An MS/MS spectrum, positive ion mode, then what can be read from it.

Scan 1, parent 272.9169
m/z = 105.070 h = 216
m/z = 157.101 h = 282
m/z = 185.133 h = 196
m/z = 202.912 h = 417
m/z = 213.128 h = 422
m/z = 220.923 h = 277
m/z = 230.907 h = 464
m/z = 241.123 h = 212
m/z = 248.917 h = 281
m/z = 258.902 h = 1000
Likely inorganic or metal-containing ion. This scan alone may not settle the call. tR 26.5 min.

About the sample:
Instrument: Q Exactive HF
Preparation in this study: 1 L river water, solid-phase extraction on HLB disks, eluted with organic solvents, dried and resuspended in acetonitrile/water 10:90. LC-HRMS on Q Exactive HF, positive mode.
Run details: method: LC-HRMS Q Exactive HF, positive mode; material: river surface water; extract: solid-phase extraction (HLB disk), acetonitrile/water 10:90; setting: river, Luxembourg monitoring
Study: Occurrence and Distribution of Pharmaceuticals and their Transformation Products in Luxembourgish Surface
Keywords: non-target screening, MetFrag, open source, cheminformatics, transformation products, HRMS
